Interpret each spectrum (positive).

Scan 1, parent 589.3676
133.085 999 C6H13O3+
177.112 913
191.127 353 C9H19O4+
147.103 250
173.120 233 C12H15N+•
199.094 200 C8H13N3O3+•
173.096 188 C12H13O+
103.076 158 C5H11O2+
117.093 152
239.151 152
129.090 151
187.104 145
175.113 136 C12H15O+
249.171 134 C13H21N4O+
265.157 127 C19H21O+
195.122 122
127.078 119
146.094 114
359.205 109
243.123 105
188.114 104
465.268 104 C22H41O10+ loss of C2H12N4O2
[M+NH4]+ of C24H49N3O12; best candidate, uncertain: [N-]=[N+]=NCCOCCOCCOCCOCCOCCOCCOCCOCCOCCOCCOCCO. This scan alone may not settle the call. It comes off at 6.8 min.
Structure candidates for C24H49N3O12 [M+NH4]+, most likely first: [N-]=[N+]=NCCOCCOCCOCCOCCOCCOCCOCCOCCOCCOCCOCCO, p=64%; something else, p=36%

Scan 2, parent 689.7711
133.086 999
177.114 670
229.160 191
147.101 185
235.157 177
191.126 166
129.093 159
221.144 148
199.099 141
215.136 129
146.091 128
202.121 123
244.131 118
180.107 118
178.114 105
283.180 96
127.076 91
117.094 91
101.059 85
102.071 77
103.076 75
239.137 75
Low-mass fragments fit 127.076 C7H11O2+, 103.076 C5H11O2+. No confident formula. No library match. It comes off at 6.9 min.

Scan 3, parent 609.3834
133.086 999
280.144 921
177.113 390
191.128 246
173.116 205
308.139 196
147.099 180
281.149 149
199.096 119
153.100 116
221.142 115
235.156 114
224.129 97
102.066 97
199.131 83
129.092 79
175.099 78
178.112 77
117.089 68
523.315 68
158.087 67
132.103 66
Low-mass fragments fit 129.092 C7H13O2+. No confident formula. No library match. It comes off at 6.9 min.

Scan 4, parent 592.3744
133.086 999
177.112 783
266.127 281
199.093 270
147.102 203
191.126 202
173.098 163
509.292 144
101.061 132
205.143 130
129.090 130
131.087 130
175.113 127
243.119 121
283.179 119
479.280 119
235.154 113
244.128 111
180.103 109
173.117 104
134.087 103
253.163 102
Low-mass fragments fit 147.102 C7H15O3+, 133.086 C6H13O3+. Often a marker: 133.086 (polyethylene glycol unit); isomers are possible. No confident formula. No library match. It comes off at 6.9 min.

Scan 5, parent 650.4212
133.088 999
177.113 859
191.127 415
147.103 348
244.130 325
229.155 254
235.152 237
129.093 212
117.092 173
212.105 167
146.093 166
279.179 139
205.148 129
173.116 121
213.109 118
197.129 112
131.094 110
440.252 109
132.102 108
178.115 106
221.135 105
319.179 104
No confident formula. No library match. It comes off at 7.0 min.

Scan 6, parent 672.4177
133.087 999 C6H13O3+
177.114 648 C11H15NO+•
191.130 303 C12H17NO+•
173.118 235
229.149 207
147.100 206 C7H15O3+
235.154 197 C11H23O5+
202.123 192 C13H16NO+
221.141 186 C13H19NO2+•
129.093 172
245.125 161
669.412 154
153.102 151
103.075 145 C5H11O2+
127.079 144
279.177 141
244.135 140
161.118 140 C8H17O3+
509.279 136
655.385 130 C31H59O14+ loss of NH3
178.120 128
158.093 127
Tentative composition C31H62NO14+. It comes off at 7.0 min.

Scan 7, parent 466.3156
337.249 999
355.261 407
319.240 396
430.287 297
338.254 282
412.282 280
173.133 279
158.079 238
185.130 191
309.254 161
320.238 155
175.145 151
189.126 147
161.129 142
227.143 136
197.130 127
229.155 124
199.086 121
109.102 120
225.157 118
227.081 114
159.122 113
Composition C26H44NO6+; not identified further. This scan alone may not settle the call. It comes off at 7.1 min.

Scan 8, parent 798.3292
798.329 999 C35H49N7NaO13+ (precursor)
459.185 535
460.189 161
574.209 89
229.156 76 C14H22NaO+
177.116 54
133.084 53
780.312 49 C35H47N7NaO12+ loss of H2O
711.299 47
575.216 44
372.148 43
441.182 40
556.199 39
362.130 36
528.211 35
134.086 33
736.346 33
568.244 30
221.138 28
373.152 27
153.097 26
754.327 24
C35H49N7NaO13+; most likely C35H49N7O13 as [M+Na]+. No structure assigned. Another ion of the same compound would help confirm this. It comes off at 7.1 min.

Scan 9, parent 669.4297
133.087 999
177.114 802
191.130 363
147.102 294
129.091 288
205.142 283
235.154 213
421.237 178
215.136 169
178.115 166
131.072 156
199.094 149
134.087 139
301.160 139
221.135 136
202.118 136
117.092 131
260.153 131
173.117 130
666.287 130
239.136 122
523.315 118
Low-mass fragments fit 173.117 C9H17O3+, 147.102 C7H15O3+, 129.091 C7H13O2+. No confident formula. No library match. It comes off at 7.2 min.

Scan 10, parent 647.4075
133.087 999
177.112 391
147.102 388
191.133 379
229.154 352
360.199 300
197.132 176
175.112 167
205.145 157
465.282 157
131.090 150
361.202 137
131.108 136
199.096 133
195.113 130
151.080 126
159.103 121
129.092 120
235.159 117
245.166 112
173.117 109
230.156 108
Low-mass fragments fit 173.117 C9H17O3+, 147.102 C7H15O3+. No confident formula. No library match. It comes off at 7.2 min.

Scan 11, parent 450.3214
339.266 999 C24H35O+ loss of C2H9NO4
414.298 987 C26H40NO3+ loss of 2 H2O
201.163 490 C15H21+
340.271 419
321.257 406 C24H33+ loss of C2H11NO5
175.147 326 C13H19+
158.084 307
147.118 280
159.124 276
161.132 274 C12H17+
177.132 270
215.185 261
189.162 257
211.149 253 C16H19+
133.098 247
415.302 247
229.156 238
135.119 205
131.082 184
173.130 179
203.143 179 C14H19O+
225.165 174
Composition C26H44NO5+; not identified further. This scan alone may not settle the call. It comes off at 7.4 min.
Structure candidates for C26H43NO5 [M+H]+, most likely first: glycodeoxycholic acid, CC(CCC(=O)NCC(=O)O)C1CCC2C3CCC4CC(O)CCC4(C)C3CC(O)C12C, p=23%; something else, p=77%

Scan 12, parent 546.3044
119.085 999 C9H11+
135.078 257
342.190 111 C17H28NO6+
245.111 106
120.079 104
136.076 104
133.068 94
229.156 93
437.203 83
343.175 78 C17H27O7+
209.131 77 C16H17+
211.105 76
212.114 75
129.050 73
239.204 71
116.069 70
454.185 70
217.046 70
147.062 62
166.085 61 C9H12NO2+
177.099 59
239.085 58 C19H11+
Tentative composition C30H44NO8+. This scan alone may not settle the call. It comes off at 7.6 min.

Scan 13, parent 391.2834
373.273 999 C24H37O3+ loss of H2O
374.273 356
159.117 312 C12H15+
355.263 161 C24H35O2+ loss of 2 H2O
135.120 152
161.133 144 C12H17+
133.102 125 C10H13+
135.080 93 C9H11O+
235.161 86
174.132 86
121.099 83
188.071 82
123.114 81
145.101 77 C11H13+
247.168 77 C16H23O2+ loss of C8H16O2
337.248 72
188.146 71
149.024 67
131.082 67
249.183 64 C16H25O2+ loss of C8H14O2
177.126 63
119.087 62
[M+H]+ of C24H38O4; a weak lead is CC(CCC(=O)O)C1CCC2C3CC(=O)C4CC(O)CCC4(C)C3CCC12C or something close to it. Class: Steroids and steroid derivatives. It comes off at 7.7 min.
Structure candidates for C24H38O4 [M+H]+, most likely first: CC(CCC(=O)O)C1CCC2C3CC(=O)C4CC(O)CCC4(C)C3CCC12C, p=25%; 3a,7k-chenodeoxy-cholic-acid, CC(CCC(=O)O)C1CCC2C3C(=O)CC4CC(O)CCC4(C)C3CCC12C, p=6%; 3beta-Hydroxy-11-oxo-5beta-cholan-24-oic Acid, CC(CCC(=O)O)C1CCC2C3CCC4CC(O)CCC4(C)C3C(=O)CC12C, p=4%; something else, p=65%

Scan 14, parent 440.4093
340.319 999 C21H42NO2+ loss of C6H12O
283.262 585 C18H35O2+ loss of C9H19NO
440.408 222 C27H54NO3+ (precursor)
341.323 211
300.292 155
284.264 143
102.093 74
213.061 71
301.290 65
324.114 64
184.170 52 C11H22NO+
280.142 50
136.077 42
206.086 40
384.347 40 C23H46NO3+ loss of C4H8
342.331 39
273.055 35
162.095 35
124.081 34
207.114 33
195.122 33
114.078 33
C27H54NO3+; most likely C27H53NO3 as [M+H]+. No structure assigned. This scan alone may not settle the call. It comes off at 7.8 min.
Structure candidates for C27H53NO3 [M+H]+, most likely first: CCCCCCCCCCCCCCCC(=O)OCCN1C(C)(C)CC(O)CC1(C)C (in silico), p=18%; something else, p=82%

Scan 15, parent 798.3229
798.331 999 C35H49N7NaO13+ (precursor)
459.183 370
574.203 248
460.185 194
711.281 176 C33H44N4NaO12+ loss of C2H5N3O
244.124 122 C5H18N5O6+
528.224 94
575.198 92
441.163 84
262.126 83
362.130 82
712.260 78
397.188 73
557.208 72
225.086 69
195.123 66
529.183 65
302.139 62
324.196 61 C21H26NO2+
780.291 61
276.119 60
539.182 60
Tentative composition C35H49N7NaO13+. Another ion of the same compound would help confirm this. It comes off at 7.9 min.

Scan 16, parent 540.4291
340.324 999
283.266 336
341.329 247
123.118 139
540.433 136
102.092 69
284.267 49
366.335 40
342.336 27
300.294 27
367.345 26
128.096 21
Tentative composition C31H58NO6+. This scan alone may not settle the call. It comes off at 7.9 min.

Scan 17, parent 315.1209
149.060 999 C9H9O2+ loss of C9H10O3
105.034 375 C7H5O+ benzoyl
150.061 106
106.035 33
120.084 31
[M+H]+ of C18H18O5, probably Diethylene glycol dibenzoate, O=C(OCCOCCOC(=O)c1ccccc1)c1ccccc1. This scan alone may not settle the call. It comes off at 8.0 min.
Structure candidates for C18H18O5 [M+H]+, most likely first: Diethylene glycol dibenzoate, O=C(OCCOCCOC(=O)c1ccccc1)c1ccccc1, p=71%; 2-[2-(2-benzoyloxyethoxy)ethyl]benzoic acid, O=C(OCCOCCc1ccccc1C(=O)O)c1ccccc1, p=6%; something else, p=23%

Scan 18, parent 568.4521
368.350 999 C23H46NO2+
311.292 330 C20H39O2+
369.354 298
568.457 194 C33H62NO6+ (precursor)
123.116 119 C9H15+
102.092 74 C5H12NO+
394.365 65 C25H48NO2+ loss of C8H14O4
370.368 52 C23H48NO2+ loss of C10H14O4
282.276 51
312.299 47
310.309 40
328.319 29
450.431 21
C33H62NO6+; most likely C33H61NO6 as [M+H]+. No structure assigned. It comes off at 8.4 min.
Structure candidates for C33H61NO6 [M+H]+, most likely first: CCCCCCCCCCCCCCCCCC(=O)OCCN1C(C)(C)CC(OC(=O)CCC(=O)O)CC1(C)C (in silico), p=21%; something else, p=79%

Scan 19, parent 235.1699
179.107 999 C11H15O2+ loss of C4H8
235.170 776 C15H23O2+ (precursor)
180.111 241
123.042 72
177.089 61
164.092 58
163.070 45
133.068 44
219.143 43
207.146 40
217.105 38
135.049 37
107.083 36
109.104 33
146.058 33
191.119 33
C15H23O2+; most likely C15H22O2 as [M+H]+. No structure assigned. This scan alone may not settle the call. It comes off at 8.4 min.

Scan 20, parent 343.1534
105.034 999 C7H5O+
163.076 653
199.084 228
227.079 90
106.038 80
164.082 72
155.072 42
181.072 39
107.040 31
298.160 30
124.059 30
178.079 25
340.337 24
135.052 24
129.105 23
177.155 23
[M+H]+ of C20H22O5; best candidate, uncertain: Di(propylene glycol) dibenzoate, CC(COCC(C)OC(=O)c1ccccc1)OC(=O)c1ccccc1. Class: Benzene and substituted derivatives. This scan alone may not settle the call. It comes off at 8.5 min.
Structure candidates for C20H22O5 [M+H]+, most likely first: Di(propylene glycol) dibenzoate, CC(COCC(C)OC(=O)c1ccccc1)OC(=O)c1ccccc1, p=57%; 2-(2-benzoyloxypropoxy)propyl benzoate, CC(COC(=O)c1ccccc1)OCC(C)OC(=O)c1ccccc1, p=10%; 3-(3-benzoyloxypropoxy)propyl benzoate, O=C(OCCCOCCCOC(=O)c1ccccc1)c1ccccc1, p=9%; 2-(1-benzoyloxypropan-2-yloxy)propyl benzoate, CC(COC(=O)c1ccccc1)OC(C)COC(=O)c1ccccc1, p=8%; something else, p=16%

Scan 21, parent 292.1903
120.081 999 C8H10N+ loss of C9H16O3
121.090 233
247.142 135
249.161 110
201.095 83
178.007 82
146.057 80
166.084 73
193.136 69
130.061 65
99.031 63
187.113 58
103.057 56
203.114 55
173.133 48 C13H17+ loss of C4H9NO3
180.123 46
129.070 44 C10H9+ loss of C7H17NO3
174.083 43
108.085 42
124.110 42
160.075 42 C10H10NO+ loss of C7H16O2
226.166 42
[M+H]+ of C17H25NO3; a weak lead is Phe-C8:0, CCCCCCCC(=O)NC(Cc1ccccc1)C(=O)O or something close to it. Class: Carboxylic acids and derivatives. It comes off at 8.6 min.
Structure candidates for C17H25NO3 [M+H]+, most likely first: Phe-C8:0, CCCCCCCC(=O)NC(Cc1ccccc1)C(=O)O, p=36%; 2-[(3-ethyl-2-methylpentanoyl)amino]-3-phenylpropanoic acid, CCC(CC)C(C)C(=O)NC(Cc1ccccc1)C(=O)O, p=4%; 2-[(3-ethyl-4-methylpentanoyl)amino]-3-phenylpropanoic acid, CCC(CC(=O)NC(Cc1ccccc1)C(=O)O)C(C)C, p=4%; 3-phenyl-2-(2-propan-2-ylpentanoylamino)propanoic acid, CCCC(C(=O)NC(Cc1ccccc1)C(=O)O)C(C)C, p=4%; something else, p=52%

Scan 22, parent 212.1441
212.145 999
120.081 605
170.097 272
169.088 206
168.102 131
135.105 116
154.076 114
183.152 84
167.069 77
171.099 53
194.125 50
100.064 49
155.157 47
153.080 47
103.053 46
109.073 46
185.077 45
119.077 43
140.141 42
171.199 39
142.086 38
Neutral losses: C3H6 to 170.097. Tentative formulas, best first: C15H18N+, score 0.86. The first would be C15H17N as [M+H]+. Under C15H18N+: fragment formulas: 170.097 C12H12N+, 120.081 C8H10N+, 103.053 C8H7+. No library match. It comes off at 8.8 min.

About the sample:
Species: Cutibacterium acnes
Instrument: maXis
Sample metadata: extract: methanol-water (4:1); medium: BHI with XAD16; material: culture XAD16 extract; method: C18 reversed phase, maXis Q-TOF, ESI positive; treatment: monoculture; setting: anaerobic; strain: KPA171202
Study: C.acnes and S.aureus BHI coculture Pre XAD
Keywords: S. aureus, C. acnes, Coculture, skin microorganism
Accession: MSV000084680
